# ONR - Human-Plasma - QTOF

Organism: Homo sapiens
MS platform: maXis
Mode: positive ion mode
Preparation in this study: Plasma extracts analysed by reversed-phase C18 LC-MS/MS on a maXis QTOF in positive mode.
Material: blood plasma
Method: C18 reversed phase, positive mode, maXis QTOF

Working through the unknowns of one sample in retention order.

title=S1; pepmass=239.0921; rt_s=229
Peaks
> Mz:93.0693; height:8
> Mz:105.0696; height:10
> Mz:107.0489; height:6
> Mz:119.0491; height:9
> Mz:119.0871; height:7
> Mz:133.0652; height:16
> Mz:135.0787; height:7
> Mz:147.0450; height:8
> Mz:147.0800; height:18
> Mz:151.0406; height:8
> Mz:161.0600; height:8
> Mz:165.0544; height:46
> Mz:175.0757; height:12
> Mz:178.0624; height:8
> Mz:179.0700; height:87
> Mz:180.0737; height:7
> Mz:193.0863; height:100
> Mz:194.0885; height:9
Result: Ion C12H15O5+, likely [M+H]+ of C12H14O5; structure open.
Candidates for C12H14O5 [M+H]+, with the chance of each: 0.35 3-carboxy-4-methyl-5-propylene-2-furanpropanoic acid, CC=Cc1oc(CCC(=O)O)c(C(=O)O)c1C | 0.05 3,4-dimethyl-5-carboxyethyl-2-furanacrylic acid, Cc1c(C=CC(=O)O)oc(CCC(=O)O)c1C | 0.60 something else
Fragment ions: 93.0693 = C7H9+ | 105.0696 = C8H9+ | 107.0489 = C7H7O+ | 119.0491 = C8H7O+ | 133.0652 = C9H9O+ | 147.0450 = C9H7O2+ loss of C3H8O3 | 147.0800 = C10H11O+ loss of C2H4O4 | 161.0600 = C10H9O2+ loss of C2H6O3 | 165.0544 = C9H9O3+ loss of C3H6O2 | 175.0757 = C11H11O2+ loss of CH2O2 + H2O | 179.0700 = C10H11O3+ loss of C2H4O2 | 193.0863 = C11H13O3+ loss of CH2O2

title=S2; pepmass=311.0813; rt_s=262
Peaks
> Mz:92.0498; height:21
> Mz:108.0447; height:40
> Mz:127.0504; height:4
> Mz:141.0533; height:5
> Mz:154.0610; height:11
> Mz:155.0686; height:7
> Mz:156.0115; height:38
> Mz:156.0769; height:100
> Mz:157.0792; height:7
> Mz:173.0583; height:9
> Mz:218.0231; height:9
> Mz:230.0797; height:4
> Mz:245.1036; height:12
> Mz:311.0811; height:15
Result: Likely Sulfadimethoxine, COc1cc(NS(=O)(=O)c2ccc(N)cc2)nc(OC)n1 (C12H14N4O4S, [M+H]+). Class: Benzene and substituted derivatives.
Candidates for C12H14N4O4S [M+H]+, with the chance of each: 0.79 Sulfadimethoxine, COc1cc(NS(=O)(=O)c2ccc(N)cc2)nc(OC)n1 | 0.09 sulphamoprine, COc1cc(OC)nc(NS(=O)(=O)c2ccc(N)cc2)n1 | 0.05 Sulfadoxine, COc1ncnc(NS(=O)(=O)c2ccc(N)cc2)c1OC | 0.07 something else
Fragment ions: 92.0498 = C6H6N+ (*c1ccc(N)cc1) | 108.0447 = C6H6NO+ | 154.0610 = C6H8N3O2+ (*Nc1cc(OC)nc(OC)n1) | 156.0115 = C6H6NO2S+ (*S(=O)(=O)c1ccc(N)cc1) | 156.0769 = C6H10N3O2+ (*Nc1cc(OC)nc(OC)n1) | 218.0231 = C6H8N3O4S+ (*S(=O)(=O)Nc1cc(OC)nc(OC)n1) | 245.1036 = C12H13N4O2+ loss of H2O2S | 311.0811 = precursor

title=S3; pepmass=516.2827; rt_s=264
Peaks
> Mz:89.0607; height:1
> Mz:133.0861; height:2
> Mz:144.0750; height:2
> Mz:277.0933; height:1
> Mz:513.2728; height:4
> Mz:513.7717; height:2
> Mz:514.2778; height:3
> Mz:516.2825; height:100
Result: Tentative composition C22H46NO10S+. This scan alone may not settle the call.

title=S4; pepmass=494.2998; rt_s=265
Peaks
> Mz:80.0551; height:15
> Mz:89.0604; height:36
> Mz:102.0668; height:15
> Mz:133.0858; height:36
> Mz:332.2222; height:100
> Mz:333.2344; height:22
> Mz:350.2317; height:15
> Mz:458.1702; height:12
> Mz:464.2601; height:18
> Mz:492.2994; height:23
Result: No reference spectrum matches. No confident formula. By mass alone: 133.0858 C6H13O3+, 102.0668 C3H8N3O+, 89.0604 C4H9O2+.

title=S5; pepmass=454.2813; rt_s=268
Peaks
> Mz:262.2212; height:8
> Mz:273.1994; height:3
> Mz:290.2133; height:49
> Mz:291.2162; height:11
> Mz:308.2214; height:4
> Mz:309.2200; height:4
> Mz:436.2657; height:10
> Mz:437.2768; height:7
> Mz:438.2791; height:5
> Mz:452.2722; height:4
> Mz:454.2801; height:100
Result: Ion C24H40NO7+, likely [M+H]+ of C24H39NO7; structure open.

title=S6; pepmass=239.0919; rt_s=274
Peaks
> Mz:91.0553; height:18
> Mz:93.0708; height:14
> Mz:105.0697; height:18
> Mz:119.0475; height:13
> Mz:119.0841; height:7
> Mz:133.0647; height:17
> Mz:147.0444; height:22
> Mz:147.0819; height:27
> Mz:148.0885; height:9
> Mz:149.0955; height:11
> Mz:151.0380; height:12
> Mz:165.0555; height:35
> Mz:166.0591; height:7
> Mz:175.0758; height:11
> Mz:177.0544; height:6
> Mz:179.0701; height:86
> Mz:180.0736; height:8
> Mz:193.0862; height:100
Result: Ion C12H15O5+, likely [M+H]+ of C12H14O5; structure open.
Candidates for C12H14O5 [M+H]+, with the chance of each: 0.22 3-carboxy-4-methyl-5-propylene-2-furanpropanoic acid, CC=Cc1oc(CCC(=O)O)c(C(=O)O)c1C | 0.05 3,4-dimethyl-5-carboxyethyl-2-furanacrylic acid, Cc1c(C=CC(=O)O)oc(CCC(=O)O)c1C | 0.73 something else
Fragment ions: 91.0553 = C7H7+ | 93.0708 = C7H9+ | 105.0697 = C8H9+ | 133.0647 = C9H9O+ | 147.0444 = C9H7O2+ loss of C3H8O3 | 149.0955 = C10H13O+ loss of C2H2O4 | 165.0555 = C9H9O3+ loss of C3H6O2 | 175.0758 = C11H11O2+ loss of CH2O2 + H2O | 177.0544 = C10H9O3+ loss of C2H6O2 | 179.0701 = C10H11O3+ loss of C2H4O2 | 193.0862 = C11H13O3+ loss of CH2O2

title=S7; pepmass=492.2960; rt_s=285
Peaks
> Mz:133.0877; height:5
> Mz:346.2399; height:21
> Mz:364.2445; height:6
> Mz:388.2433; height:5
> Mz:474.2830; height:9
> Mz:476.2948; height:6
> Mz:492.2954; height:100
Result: Tentative composition C27H42NO7+.

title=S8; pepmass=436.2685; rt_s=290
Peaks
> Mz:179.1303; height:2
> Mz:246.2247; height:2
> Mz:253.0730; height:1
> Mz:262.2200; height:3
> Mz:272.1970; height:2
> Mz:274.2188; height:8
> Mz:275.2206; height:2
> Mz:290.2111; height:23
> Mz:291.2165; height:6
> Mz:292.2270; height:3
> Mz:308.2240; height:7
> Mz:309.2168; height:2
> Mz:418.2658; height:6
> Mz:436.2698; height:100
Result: Tentative composition C24H38NO6+. This scan alone may not settle the call.

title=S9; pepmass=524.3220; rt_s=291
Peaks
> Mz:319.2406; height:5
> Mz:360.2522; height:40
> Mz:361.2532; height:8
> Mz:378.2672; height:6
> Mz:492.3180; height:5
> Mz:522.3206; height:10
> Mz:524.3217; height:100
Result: Tentative composition C28H46NO8+.

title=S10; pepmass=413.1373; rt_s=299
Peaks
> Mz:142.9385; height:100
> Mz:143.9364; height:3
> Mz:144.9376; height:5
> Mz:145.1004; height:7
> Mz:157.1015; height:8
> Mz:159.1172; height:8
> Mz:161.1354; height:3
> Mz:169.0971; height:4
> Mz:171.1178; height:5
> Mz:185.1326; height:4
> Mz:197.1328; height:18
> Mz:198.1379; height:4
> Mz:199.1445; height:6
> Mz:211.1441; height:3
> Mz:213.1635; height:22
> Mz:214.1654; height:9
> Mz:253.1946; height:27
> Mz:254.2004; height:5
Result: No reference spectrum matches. No confident formula. By mass alone: 159.1172 C12H15+, 157.1015 C12H13+.

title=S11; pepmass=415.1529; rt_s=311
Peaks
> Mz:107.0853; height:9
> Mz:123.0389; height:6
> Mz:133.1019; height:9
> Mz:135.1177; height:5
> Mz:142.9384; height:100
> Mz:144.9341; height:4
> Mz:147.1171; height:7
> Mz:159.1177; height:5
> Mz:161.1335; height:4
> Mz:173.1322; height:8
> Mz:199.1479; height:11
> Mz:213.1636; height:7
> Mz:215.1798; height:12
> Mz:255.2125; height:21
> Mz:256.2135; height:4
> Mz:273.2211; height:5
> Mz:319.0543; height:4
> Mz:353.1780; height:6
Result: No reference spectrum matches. No confident formula. By mass alone: 147.1171 C11H15+, 133.1019 C10H13+, 107.0853 C8H11+.

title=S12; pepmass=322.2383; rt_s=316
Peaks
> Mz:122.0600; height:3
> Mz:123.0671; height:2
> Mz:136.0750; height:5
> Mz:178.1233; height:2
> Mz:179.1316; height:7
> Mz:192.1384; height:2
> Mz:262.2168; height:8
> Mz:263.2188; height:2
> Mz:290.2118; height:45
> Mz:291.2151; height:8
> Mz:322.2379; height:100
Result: [M+H]+ of C19H31NO3; a weak lead is methyl 12-(5-hydroxy-6-methyl-2-pyridinyl)dodecanoate, COC(=O)CCCCCCCCCCCc1ccc(O)c(C)n1 or something close to it.
Candidates for C19H31NO3 [M+H]+, with the chance of each: 0.27 methyl 12-(5-hydroxy-6-methyl-2-pyridinyl)dodecanoate, COC(=O)CCCCCCCCCCCc1ccc(O)c(C)n1 | 0.73 something else
Fragment ions: 122.0600 = C7H8NO+ | 136.0750 = C8H10NO+ | 179.1316 = C11H17NO+• | 192.1384 = C12H18NO+ | 262.2168 = C17H28NO+ loss of C2H4O2 | 290.2118 = C18H28NO2+ loss of CH4O | 322.2379 = precursor

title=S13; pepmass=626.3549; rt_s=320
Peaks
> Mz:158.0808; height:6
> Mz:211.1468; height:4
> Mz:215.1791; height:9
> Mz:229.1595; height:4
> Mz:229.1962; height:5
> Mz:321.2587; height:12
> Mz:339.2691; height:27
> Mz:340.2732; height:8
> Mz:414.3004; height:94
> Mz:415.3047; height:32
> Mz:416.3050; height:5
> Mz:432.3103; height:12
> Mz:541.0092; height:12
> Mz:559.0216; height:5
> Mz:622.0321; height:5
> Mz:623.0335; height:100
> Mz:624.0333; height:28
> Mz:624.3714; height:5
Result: Ion C32H52NO11+, likely [M+H]+ of C32H51NO11; structure open.

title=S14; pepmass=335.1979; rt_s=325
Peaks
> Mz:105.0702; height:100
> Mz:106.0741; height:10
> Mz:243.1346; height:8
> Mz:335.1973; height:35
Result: Ion C19H23N6+, likely [M+H]+ of C19H22N6; structure open. This scan alone may not settle the call.
Fragment ions: 105.0702 = C8H9+ | 335.1973 = precursor

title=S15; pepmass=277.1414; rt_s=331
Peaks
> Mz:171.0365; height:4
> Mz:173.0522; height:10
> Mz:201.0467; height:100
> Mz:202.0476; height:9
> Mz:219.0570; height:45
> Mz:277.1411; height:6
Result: Composition C14H22NaO4+; not identified further. Another ion of the same compound would help confirm this. Some main peaks are unassigned, so the spectrum may be mixed.
